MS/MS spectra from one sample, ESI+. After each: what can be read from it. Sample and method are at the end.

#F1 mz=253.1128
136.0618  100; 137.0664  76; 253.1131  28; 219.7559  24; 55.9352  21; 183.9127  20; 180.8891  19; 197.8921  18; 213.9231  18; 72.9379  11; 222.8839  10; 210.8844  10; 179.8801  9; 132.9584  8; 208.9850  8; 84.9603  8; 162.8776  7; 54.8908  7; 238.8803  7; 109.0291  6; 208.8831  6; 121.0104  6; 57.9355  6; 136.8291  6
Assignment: Best ion formula, uncertain: C10H14N5O3+. The selected precursor is its M+1 isotope peak. Confidence 0.89. The spectrum may be mixed. Retention time: 2.7 min. Collision energy 40.

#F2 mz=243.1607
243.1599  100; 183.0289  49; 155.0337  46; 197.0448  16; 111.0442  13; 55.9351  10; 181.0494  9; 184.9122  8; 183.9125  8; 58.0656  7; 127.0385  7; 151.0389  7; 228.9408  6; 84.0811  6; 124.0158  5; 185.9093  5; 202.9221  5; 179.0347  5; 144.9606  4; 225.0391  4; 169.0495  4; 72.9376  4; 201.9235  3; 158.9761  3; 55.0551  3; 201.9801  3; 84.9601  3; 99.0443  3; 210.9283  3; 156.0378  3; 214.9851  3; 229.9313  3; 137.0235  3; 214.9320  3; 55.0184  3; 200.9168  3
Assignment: Small ions: 111.0442 C6H7O2+, 99.0443 C5H7O2+, 84.0811 C5H10N+, 58.0656 C3H8N+, 55.0551 C4H7+. The spectrum may be mixed. Retention time: 2.7 min. Collision energy 40.

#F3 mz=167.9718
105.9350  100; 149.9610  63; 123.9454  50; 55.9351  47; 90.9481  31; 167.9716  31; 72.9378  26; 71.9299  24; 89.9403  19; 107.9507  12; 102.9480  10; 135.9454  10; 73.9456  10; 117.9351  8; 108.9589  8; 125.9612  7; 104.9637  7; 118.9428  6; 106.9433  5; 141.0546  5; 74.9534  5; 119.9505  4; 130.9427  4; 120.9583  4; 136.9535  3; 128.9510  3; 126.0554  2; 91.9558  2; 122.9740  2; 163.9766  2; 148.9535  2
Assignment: Likely inorganic or metal-containing ion. Confidence 0.80. Retention time: 2.7 min. Collision energy 40.

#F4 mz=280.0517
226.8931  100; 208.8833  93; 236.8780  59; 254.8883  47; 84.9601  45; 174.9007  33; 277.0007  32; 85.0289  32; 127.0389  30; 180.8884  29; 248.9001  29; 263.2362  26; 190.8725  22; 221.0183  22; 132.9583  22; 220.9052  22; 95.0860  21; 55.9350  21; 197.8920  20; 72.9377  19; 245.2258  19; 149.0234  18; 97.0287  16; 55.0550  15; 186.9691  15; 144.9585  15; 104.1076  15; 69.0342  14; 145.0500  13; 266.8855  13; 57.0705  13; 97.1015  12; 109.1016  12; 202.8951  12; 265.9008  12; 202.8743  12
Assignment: Small ions: 69.0342 C4H5O+, 57.0705 C4H9+, 55.0550 C4H7+. The spectrum may be mixed. Retention time: 2.7 min. Collision energy 40.

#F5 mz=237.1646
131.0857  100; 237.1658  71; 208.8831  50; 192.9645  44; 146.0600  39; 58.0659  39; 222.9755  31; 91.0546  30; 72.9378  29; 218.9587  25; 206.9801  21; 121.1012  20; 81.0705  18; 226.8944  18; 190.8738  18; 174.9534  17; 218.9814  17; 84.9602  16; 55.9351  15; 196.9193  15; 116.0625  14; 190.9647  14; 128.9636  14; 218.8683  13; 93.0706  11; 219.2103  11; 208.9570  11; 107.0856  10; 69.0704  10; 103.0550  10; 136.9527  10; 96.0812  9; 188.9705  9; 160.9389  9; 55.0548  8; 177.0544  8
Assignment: Small ions: 131.0857 C10H11+, 93.0706 C7H9+, 91.0546 C7H7+, 81.0705 C6H9+, 58.0659 C3H8N+. Commonly read as 91.0546 (benzyl or tropylium), though other structures fit. The spectrum may be mixed. Retention time: 2.7 min. Collision energy 40.

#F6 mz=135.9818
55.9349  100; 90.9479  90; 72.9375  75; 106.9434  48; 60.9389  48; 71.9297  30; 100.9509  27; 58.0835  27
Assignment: Likely inorganic or metal-containing ion. Confidence 0.80. The spectrum may be mixed. Retention time: 2.7 min. Collision energy 40.

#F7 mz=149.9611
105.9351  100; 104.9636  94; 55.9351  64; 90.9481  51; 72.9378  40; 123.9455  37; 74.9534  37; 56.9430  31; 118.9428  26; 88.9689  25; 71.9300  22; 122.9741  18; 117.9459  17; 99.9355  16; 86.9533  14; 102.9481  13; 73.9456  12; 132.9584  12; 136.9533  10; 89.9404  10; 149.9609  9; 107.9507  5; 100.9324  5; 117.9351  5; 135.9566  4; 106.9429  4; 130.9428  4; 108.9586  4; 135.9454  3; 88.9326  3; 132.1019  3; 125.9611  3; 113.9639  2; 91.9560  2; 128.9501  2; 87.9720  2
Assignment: Likely inorganic or metal-containing ion. Confidence 0.80. Retention time: 2.7 min. Collision energy 40.

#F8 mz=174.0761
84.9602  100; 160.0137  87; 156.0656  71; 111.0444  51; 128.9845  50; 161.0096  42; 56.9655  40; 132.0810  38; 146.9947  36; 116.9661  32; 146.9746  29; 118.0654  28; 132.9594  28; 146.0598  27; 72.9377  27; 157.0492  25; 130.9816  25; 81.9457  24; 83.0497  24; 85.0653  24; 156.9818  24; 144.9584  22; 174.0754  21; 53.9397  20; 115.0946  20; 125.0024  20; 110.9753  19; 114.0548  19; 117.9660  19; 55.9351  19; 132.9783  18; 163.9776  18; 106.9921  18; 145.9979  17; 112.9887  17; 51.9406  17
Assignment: Losses from the precursor: H2O to 156.0656. Best ion formula, uncertain: C7H12NO4+. The call may need more than this one scan. The spectrum may be mixed. Retention time: 2.7 min. Collision energy 40.

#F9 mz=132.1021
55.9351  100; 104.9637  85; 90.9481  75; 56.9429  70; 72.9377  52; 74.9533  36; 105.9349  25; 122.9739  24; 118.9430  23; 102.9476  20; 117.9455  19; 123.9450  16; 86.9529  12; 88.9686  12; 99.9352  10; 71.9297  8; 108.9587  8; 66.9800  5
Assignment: Likely inorganic or metal-containing ion. Confidence 0.80. Retention time: 2.7 min. Collision energy 40.

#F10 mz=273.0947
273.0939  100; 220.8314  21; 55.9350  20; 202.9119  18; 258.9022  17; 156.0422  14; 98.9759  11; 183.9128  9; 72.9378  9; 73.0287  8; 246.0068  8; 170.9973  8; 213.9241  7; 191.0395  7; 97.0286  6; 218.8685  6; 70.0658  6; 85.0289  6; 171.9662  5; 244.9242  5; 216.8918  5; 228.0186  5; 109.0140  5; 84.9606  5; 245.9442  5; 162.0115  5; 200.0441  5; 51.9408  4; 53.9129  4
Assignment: Likely inorganic or metal-containing ion. A better scan would help confirm this. Confidence 0.78. The spectrum may be mixed. Retention time: 2.7 min. Collision energy 40.

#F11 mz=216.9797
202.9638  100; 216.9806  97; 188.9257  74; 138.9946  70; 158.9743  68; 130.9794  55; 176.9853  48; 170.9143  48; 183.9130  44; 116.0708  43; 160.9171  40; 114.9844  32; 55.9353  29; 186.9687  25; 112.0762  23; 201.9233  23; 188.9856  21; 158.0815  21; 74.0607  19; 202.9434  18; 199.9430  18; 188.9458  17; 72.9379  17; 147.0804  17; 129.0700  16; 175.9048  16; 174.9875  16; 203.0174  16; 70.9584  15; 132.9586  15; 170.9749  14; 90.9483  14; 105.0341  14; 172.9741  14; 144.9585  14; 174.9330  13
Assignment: Likely inorganic or metal-containing ion. Confidence 0.80. The spectrum may be mixed. Retention time: 2.7 min. Collision energy 40.

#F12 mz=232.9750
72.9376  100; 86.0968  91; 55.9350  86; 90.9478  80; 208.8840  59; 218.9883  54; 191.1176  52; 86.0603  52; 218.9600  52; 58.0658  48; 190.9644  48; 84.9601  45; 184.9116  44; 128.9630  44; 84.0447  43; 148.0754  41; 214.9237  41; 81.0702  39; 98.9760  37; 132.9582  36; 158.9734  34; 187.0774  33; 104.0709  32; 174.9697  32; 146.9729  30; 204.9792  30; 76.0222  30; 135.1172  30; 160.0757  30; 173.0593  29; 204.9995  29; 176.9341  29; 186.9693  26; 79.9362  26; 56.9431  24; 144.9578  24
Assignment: Likely inorganic or metal-containing ion. Confidence 0.65. The spectrum may be mixed. Retention time: 2.7 min. Collision energy 40.

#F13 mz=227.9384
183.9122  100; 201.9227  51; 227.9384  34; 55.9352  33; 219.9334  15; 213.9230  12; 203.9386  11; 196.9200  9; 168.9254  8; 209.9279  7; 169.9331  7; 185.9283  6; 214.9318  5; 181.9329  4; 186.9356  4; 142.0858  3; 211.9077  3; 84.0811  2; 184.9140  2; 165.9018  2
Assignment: Likely inorganic or metal-containing ion. Confidence 0.80. Retention time: 2.7 min. Collision energy 40.

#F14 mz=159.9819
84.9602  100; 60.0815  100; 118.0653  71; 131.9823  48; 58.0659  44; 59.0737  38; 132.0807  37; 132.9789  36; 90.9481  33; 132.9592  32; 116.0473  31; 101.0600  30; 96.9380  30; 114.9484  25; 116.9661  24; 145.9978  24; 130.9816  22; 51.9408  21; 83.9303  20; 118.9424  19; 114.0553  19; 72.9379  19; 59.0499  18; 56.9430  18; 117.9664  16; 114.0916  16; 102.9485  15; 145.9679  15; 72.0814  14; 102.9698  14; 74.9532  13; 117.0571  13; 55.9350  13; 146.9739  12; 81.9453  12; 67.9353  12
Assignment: Unassigned. The spectrum may be mixed. Retention time: 2.7 min. Collision energy 40.

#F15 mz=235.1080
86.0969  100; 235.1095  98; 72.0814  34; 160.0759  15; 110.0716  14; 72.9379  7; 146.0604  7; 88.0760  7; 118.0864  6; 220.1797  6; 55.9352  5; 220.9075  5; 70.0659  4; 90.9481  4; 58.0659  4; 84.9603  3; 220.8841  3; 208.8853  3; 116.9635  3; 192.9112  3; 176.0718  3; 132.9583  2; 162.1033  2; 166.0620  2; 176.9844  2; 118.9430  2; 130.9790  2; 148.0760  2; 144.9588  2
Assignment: Best ion formula, uncertain: C12H15N2O3+. A better scan would help confirm this. The spectrum may be mixed. Retention time: 2.7 min. Collision energy 40.

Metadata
Source: Triticum aestivum
Acquired on: Thermo Q Exactive HF-X Orbitrap
Method: positive polarity, C18
Material: grain
Strain: Zhengmai 7698
Extract: 80% methanol
This injection: cultivar: ZM7698; chromatography: Reversed phase; Thermo Hypersil GOLD C18 (100 x 2.1mm, 1.9um)
Title: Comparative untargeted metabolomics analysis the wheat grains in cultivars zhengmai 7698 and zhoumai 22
